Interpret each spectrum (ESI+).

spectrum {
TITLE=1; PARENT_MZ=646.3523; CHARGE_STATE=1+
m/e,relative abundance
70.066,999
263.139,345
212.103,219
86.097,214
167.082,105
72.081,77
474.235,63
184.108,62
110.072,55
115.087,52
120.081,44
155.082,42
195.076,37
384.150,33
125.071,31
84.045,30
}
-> Fragments with one fitting formula: 167.082 C8H11N2O2+, 115.087 C5H11N2O+, 110.072 C5H8N3+, 86.097 C5H12N+. No formula scored well. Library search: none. Retention 8.0 min.

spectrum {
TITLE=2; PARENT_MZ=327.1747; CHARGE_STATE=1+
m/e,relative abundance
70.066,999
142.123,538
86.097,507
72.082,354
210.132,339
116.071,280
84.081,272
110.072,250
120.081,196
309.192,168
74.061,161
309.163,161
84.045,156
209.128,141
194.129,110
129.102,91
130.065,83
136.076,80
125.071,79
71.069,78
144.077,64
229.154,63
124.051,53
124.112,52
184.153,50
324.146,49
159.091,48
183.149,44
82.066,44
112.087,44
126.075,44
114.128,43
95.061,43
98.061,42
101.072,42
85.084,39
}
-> Fragments with one fitting formula: 144.077 C5H10N3O2+, 142.123 C8H16NO+, 136.076 C8H10NO+, 129.102 C6H13N2O+, 125.071 C6H9N2O+, 124.112 C8H14N+, 124.051 C5H6N3O+, 120.081 C8H10N+, 116.071 C5H10NO2+, 110.072 C5H8N3+, 86.097 C5H12N+, 84.081 C5H10N+, 84.045 C4H6NO+. No formula scored well. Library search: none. Retention 7.9 min.

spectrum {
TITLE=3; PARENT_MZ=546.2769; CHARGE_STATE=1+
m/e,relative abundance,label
70.066,999,C4H8N+
86.097,579,C5H12N+
72.082,393,C4H10N+
120.081,240,C8H10N+
245.113,199,C10H17N2O5+
201.124,110,C9H17N2O3+
84.081,107,C5H10N+
84.045,98,C4H6NO+
129.102,96,C6H13N2O+
141.102,96,C7H13N2O+
136.076,94,C8H10NO+
320.161,92,C16H22N3O4+
187.144,89,C9H19N2O2+
110.072,81,C5H8N3+
155.082,71,C7H11N2O2+
74.061,67,C3H8NO+
102.055,64,C4H8NO2+
215.139,60,C10H19N2O3+
116.071,59,C5H10NO2+
169.134,52,C9H17N2O+
127.087,49,C6H11N2O+
173.129,48,C8H17N2O2+
286.176,44,C13H24N3O4+
101.071,44,C4H9N2O+
169.097,44,C8H13N2O2+
130.050,43,C5H8NO3+
187.108,43,C8H15N2O3+
142.086,42,C7H12NO2+
197.128,42,C10H17N2O2+
159.092,41,C10H11N2+
185.092,40,C8H13N2O3+
87.100,36,
229.118,36,
173.092,34,
143.118,32,
}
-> Ion formula probably C23H40N5O10+. The call may need more than this one scan. Retention 8.0 min.

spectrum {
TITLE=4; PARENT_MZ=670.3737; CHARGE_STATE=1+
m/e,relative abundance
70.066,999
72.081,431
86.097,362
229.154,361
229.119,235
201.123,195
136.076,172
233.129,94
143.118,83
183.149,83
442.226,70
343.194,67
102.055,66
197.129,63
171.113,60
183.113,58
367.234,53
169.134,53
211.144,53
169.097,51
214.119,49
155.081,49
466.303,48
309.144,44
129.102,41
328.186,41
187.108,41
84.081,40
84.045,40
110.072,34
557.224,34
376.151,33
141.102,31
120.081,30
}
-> Fragments with one fitting formula: 171.113 C8H15N2O2+, 169.134 C9H17N2O+, 169.097 C8H13N2O2+, 143.118 C7H15N2O+, 136.076 C8H10NO+, 102.055 C4H8NO2+, 86.097 C5H12N+, 72.081 C4H10N+. No formula scored well. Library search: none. Retention 8.0 min.

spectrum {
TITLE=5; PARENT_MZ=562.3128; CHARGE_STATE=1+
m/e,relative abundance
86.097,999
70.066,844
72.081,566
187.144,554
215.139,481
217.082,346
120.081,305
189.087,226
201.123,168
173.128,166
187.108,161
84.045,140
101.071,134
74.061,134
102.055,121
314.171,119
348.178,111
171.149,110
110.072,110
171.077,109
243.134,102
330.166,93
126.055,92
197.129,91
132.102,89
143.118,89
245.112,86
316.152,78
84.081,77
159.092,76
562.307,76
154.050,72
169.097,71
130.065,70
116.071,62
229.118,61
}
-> Fragments with one fitting formula: 173.128 C8H17N2O2+, 171.149 C9H19N2O+, 171.077 C7H11N2O3+, 169.097 C8H13N2O2+, 159.092 C10H11N2+, 154.050 C7H8NO3+, 143.118 C7H15N2O+, 132.102 C6H14NO2+, 130.065 C9H8N+, 126.055 C6H8NO2+, 120.081 C8H10N+, 116.071 C5H10NO2+, 110.072 C5H8N3+, 102.055 C4H8NO2+, 101.071 C4H9N2O+, 86.097 C5H12N+, 84.081 C5H10N+, 84.045 C4H6NO+, 74.061 C3H8NO+, 72.081 C4H10N+. No formula scored well. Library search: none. Retention 8.0 min.

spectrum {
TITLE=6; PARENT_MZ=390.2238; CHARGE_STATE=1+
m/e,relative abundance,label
86.097,999,C5H12N+
85.065,284,C5H9O+
102.092,253,C5H12NO+
84.045,173,C4H6NO+
70.066,168,C4H8N+
261.144,160,C11H21N2O5+
148.060,150,C5H10NO4+
247.165,141,C11H23N2O4+
243.134,134,C11H19N2O4+
273.144,133,C12H21N2O5+
98.060,132,C5H8NO+
144.066,132,C6H10NO3+
130.086,98,C6H12NO2+
84.081,95,C5H10N+
130.050,91,C5H8NO3+
390.222,85,precursor
161.092,74,C6H13N2O3+
72.081,72,C4H10N+
210.112,70,C11H16NO3+
120.081,62,C8H10N+
132.102,61,C6H14NO2+
102.055,58,C4H8NO2+
136.076,42,C8H10NO+
110.072,40,C5H8N3+
372.177,38,
129.102,38,
116.071,35,
197.128,34,
143.118,34,
115.087,34,
241.081,32,
74.061,30,
255.134,30,
}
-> Ion formula probably C17H32N3O7+. Retention 7.9 min.

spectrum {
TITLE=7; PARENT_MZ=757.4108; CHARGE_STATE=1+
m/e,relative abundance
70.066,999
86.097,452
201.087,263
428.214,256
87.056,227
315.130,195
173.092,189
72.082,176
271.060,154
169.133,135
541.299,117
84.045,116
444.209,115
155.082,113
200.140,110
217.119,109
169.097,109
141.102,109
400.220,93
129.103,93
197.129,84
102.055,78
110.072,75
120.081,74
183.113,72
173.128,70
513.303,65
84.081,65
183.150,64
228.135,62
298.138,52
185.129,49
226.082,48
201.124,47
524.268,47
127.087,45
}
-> Fragments with one fitting formula: 173.128 C8H17N2O2+, 173.092 C7H13N2O3+, 169.097 C8H13N2O2+, 155.082 C7H11N2O2+, 141.102 C7H13N2O+, 129.103 C6H13N2O+, 120.081 C8H10N+, 110.072 C5H8N3+, 102.055 C4H8NO2+, 87.056 C3H7N2O+, 86.097 C5H12N+, 84.081 C5H10N+, 84.045 C4H6NO+. No formula scored well. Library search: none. Retention 8.0 min.

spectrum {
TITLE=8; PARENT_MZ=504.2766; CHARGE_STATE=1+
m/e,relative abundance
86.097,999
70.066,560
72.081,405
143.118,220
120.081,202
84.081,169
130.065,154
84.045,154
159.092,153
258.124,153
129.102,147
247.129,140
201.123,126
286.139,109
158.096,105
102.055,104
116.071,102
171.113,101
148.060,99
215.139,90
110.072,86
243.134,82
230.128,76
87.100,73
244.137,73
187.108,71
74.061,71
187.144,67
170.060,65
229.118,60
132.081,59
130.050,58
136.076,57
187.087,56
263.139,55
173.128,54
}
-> Fragments with one fitting formula: 159.092 C10H11N2+, 158.096 C11H12N+, 143.118 C7H15N2O+, 136.076 C8H10NO+, 132.081 C9H10N+, 130.065 C9H8N+, 130.050 C5H8NO3+, 129.102 C6H13N2O+, 120.081 C8H10N+, 116.071 C5H10NO2+, 110.072 C5H8N3+, 102.055 C4H8NO2+, 86.097 C5H12N+, 84.081 C5H10N+, 84.045 C4H6NO+. No formula scored well. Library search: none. Retention 8.0 min.

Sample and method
Sample origin: Streptomyces clavuligerus
Study design: Streptomyces clavuligerus wild type and strains overexpressing frr, rpsL or rpsL variants (K88E, L90K, R94G) were grown on solid media and extracted with methanol or ethyl acetate. Untargeted LC-MS/MS and molecular networking were used to find specialized metabolites, including ones from silent gene clusters.
Strain: ATCC 27064
Study: Streptomyces clavuligerus Lab
Keywords: Specialized metabolites
